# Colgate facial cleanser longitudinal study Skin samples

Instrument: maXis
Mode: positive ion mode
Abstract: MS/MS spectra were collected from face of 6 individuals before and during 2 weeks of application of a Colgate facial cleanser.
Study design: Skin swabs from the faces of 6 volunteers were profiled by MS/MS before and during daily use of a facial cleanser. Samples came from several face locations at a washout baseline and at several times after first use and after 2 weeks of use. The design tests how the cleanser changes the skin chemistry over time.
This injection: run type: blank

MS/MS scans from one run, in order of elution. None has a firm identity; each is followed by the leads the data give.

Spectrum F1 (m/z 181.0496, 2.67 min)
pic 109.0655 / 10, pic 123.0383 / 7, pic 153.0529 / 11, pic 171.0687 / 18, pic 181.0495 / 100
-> Tentative composition C9H9O4+.

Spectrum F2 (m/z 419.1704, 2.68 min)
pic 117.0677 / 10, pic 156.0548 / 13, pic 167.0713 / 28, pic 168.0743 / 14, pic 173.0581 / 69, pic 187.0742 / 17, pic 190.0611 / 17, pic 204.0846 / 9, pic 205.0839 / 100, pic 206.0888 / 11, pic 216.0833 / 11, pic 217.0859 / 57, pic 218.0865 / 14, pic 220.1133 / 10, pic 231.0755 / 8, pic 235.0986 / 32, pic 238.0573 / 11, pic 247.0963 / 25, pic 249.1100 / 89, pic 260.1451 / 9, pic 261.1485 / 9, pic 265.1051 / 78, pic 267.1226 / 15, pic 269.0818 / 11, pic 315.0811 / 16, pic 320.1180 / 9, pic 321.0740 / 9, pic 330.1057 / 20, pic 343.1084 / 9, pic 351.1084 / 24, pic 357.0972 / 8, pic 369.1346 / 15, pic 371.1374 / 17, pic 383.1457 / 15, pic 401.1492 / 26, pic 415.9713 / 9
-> [M+H]+ of C22H26O8, probably syringaresinol, COc1cc(C2OCC3C(c4cc(OC)c(O)c(OC)c4)OCC23)cc(OC)c1O. Confidence 0.71.
Candidates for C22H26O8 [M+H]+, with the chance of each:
- 71% syringaresinol, COc1cc(C2OCC3C(c4cc(OC)c(O)c(OC)c4)OCC23)cc(OC)c1O
- 6% COc1cc(O)cc(OC)c1C1OCC2C(c3c(OC)cc(O)cc3OC)OCC12
- 23% none of these
Assigned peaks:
- m/z 167.0713 C9H11O3+
- m/z 173.0581 C11H9O2+
- m/z 187.0742 C12H11O2+
- m/z 205.0839 C12H13O3+
- m/z 217.0859 C13H13O3+
- m/z 247.0963 C14H15O4+
- m/z 249.1100 C14H17O4+
- m/z 261.1485 C16H21O3+
- m/z 265.1051 C14H17O5+ (*C1OCC2C(c3cc(OC)c(O)c(OC)c3)OCC12)
- m/z 267.1226 C14H19O5+ (*C1OCC2C(c3cc(OC)c(O)c(OC)c3)OCC12)
- m/z 269.0818 C16H13O4+
- m/z 321.0740 C19H13O5+ (C3H14O3 lost)
- m/z 351.1084 C17H19O8+ (C5H8 lost)
- m/z 357.0972 C19H17O7+ (C3H10O lost)
- m/z 369.1346 C21H21O6+ (CH6O2 lost)
- m/z 383.1457 C22H23O6+ (2 H2O lost)

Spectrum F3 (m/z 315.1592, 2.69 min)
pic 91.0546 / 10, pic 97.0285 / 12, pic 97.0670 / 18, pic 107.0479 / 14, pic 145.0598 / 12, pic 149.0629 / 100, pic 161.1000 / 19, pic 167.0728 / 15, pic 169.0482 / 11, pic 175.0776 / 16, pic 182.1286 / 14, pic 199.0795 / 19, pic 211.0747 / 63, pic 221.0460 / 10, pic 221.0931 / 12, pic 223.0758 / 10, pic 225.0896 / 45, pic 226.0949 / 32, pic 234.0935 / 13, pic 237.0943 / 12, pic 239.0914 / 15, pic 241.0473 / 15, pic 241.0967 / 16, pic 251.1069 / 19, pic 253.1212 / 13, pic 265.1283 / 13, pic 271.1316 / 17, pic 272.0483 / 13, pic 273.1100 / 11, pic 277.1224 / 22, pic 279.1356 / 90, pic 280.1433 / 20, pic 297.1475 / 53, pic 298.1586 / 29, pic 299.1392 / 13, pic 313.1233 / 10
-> Likely formula C19H22O4 ([M+H]+, ion C19H23O4+).
